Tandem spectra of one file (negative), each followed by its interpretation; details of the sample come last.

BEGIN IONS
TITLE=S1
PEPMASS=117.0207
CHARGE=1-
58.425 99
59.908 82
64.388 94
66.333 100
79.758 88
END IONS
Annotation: Tentative composition C5HN4-. This ion alone may not settle the call. Some main peaks are unassigned, so the spectrum may be mixed. Eluted at 274 s. Collision energy 53.

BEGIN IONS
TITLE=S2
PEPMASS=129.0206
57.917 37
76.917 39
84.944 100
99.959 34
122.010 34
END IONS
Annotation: Reads as inorganic or metal-containing ion. The spectrum may be mixed. Eluted at 277 s. Collision energy 53.

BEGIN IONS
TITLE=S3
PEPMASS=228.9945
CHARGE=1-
68.996 100 CF3-
112.987 30
182.990 9 C3HF6O2-
END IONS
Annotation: Tentative composition C4H3F6O4-. Eluted at 280 s. Collision energy 53.

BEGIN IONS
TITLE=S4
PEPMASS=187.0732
52.940 17
58.030 100 C2H4NO-
91.989 24
97.061 16
125.074 31
127.052 27 C5H7N2O2-
187.073 38 precursor
END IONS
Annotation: Tentative composition C7H11N2O4-. The spectrum may be mixed. Eluted at 280 s. Collision energy 53.

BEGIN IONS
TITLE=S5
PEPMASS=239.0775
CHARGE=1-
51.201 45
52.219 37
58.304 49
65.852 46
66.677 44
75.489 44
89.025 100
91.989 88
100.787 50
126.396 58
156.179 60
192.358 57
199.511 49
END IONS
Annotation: Tentative composition C8H15O8-. This scan alone may not settle the call. Some main peaks are unassigned, so the spectrum may be mixed. Eluted at 280 s. Collision energy 53.

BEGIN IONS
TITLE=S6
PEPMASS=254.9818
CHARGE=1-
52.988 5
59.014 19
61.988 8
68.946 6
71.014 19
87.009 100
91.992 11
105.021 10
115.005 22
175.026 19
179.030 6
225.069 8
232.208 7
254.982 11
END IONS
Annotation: Losses from the precursor: SO3 to 175.026. Low-mass fragments fit 71.014 C3H3O2-, 59.014 C2H3O2-. No confident formula. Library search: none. Eluted at 283 s. Collision energy 53.

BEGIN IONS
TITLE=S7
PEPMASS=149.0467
59.014 63 C2H3O2-
71.014 100 C3H3O2-
91.993 58
94.956 14
END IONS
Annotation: Ion C5H9O5-, likely [M-H]- of C5H10O5; structure open. Eluted at 283 s. Collision energy 53.

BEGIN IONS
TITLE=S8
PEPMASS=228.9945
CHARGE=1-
68.996 100 CF3-
69.999 32
91.992 6
112.987 16
113.990 14
221.037 6
END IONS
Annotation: Composition C4H3F6O4-; not identified further. Class: Organooxygen compounds. This scan alone may not settle the call. Eluted at 283 s. Collision energy 53.

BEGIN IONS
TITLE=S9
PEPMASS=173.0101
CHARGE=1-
55.019 20 C3H3O-
63.965 22
71.014 100 C3H3O2-
96.994 24
124.990 47
143.000 26
END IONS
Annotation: Tentatively Dehydroascorbic acid, O=C1OC(C(O)CO)C(=O)C1=O or a related isomer (C6H6O6, [M-H]-). Eluted at 287 s. Collision energy 53.
Chance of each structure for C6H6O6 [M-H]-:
Dehydroascorbic acid, O=C1OC(C(O)CO)C(=O)C1=O: 22%
other: 78%

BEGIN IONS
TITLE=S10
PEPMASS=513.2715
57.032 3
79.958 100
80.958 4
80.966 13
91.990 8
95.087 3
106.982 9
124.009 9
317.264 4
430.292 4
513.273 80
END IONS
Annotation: Ion C26H42NO7S-, likely [M-H]- of C26H43NO7S; structure open. Class: Steroids and steroid derivatives. What was isolated is the M+1 isotope of that ion. Eluted at 287 s. Collision energy 53.

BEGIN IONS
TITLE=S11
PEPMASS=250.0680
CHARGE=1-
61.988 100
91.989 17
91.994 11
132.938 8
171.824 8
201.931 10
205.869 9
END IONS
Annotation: Formula candidates: C7H12N3O7- (score 0.39, explains 34%). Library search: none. Eluted at 287 s. Collision energy 53.

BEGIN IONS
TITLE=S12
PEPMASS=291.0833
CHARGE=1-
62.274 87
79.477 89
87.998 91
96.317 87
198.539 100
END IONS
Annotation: Tentative composition C10H15N2O8-. This scan alone may not settle the call. Some main peaks are unassigned, so the spectrum may be mixed. Eluted at 287 s. Collision energy 53.

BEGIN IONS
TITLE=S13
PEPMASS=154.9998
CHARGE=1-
55.019 100 C3H3O-
57.890 66
91.990 92
124.864 65
END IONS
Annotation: Tentative composition C6H3O5-. Eluted at 287 s. Collision energy 53.

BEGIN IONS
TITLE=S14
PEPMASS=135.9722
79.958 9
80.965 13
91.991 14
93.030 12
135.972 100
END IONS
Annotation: Reads as inorganic or metal-containing ion. This scan alone may not settle the call. Eluted at 290 s. Collision energy 53.

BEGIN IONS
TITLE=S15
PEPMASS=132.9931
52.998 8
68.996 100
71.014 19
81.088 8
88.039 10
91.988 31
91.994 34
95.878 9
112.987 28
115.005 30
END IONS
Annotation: Low-mass fragments fit 71.014 C3H3O2-. No confident formula. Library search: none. The spectrum may be mixed. Eluted at 290 s. Collision energy 53.

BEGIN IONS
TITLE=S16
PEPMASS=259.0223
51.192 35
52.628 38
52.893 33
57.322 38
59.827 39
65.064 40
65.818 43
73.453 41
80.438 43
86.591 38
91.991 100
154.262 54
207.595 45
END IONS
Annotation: Tentative composition C6H12O9P-. Some main peaks are unassigned, so the spectrum may be mixed. Eluted at 291 s. Collision energy 53.

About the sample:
MS platform: Thermo Q Exactive Orbitrap
Preparation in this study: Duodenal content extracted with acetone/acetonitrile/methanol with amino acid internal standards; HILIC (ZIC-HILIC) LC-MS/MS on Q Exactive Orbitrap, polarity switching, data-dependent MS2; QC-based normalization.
Run type: pooled QC
This injection: treatment group: Quality Control; chromatography: HILIC; Merck SeQuant ZIC-HILIC (150 x 2.1 mm, 5 µm); material: Duodenum
Dataset: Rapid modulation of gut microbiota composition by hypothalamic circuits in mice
